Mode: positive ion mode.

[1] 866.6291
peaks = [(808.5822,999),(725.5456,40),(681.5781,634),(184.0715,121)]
Ion formula probably C46H90NO11S+. The selected precursor is its M+2 isotope peak. Eluted at 6.5 min.

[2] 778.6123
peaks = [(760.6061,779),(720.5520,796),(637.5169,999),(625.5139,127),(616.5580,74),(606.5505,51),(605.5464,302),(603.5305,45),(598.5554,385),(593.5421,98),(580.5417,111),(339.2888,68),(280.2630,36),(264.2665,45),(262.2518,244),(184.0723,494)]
Mass differences fit H2O to 760.6061, C6H12O6 to 598.5554. No formula scored well. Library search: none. Eluted at 6.6 min.

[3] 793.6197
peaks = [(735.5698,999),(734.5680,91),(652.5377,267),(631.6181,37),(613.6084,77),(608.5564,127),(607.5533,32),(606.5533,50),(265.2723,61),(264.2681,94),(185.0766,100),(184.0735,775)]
A weak lead: SM 41:5;O2, C46H85N2O6P, [M+H]+. Confidence 0.64. Eluted at 6.7 min.
Assigned peaks: 184.0735: C5H15NO4P+ | 264.2681: C18H34N+ | 735.5698: C44H80O6P+

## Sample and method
Source: Mus musculus
Time: 36 weeks of age
Genotype: wild type
Strain: BKS (C57BLKS/J)
Treatment: high-fat diet (54% kcal lard)
Method: QTOF positive mode
Material: sciatic nerve
Data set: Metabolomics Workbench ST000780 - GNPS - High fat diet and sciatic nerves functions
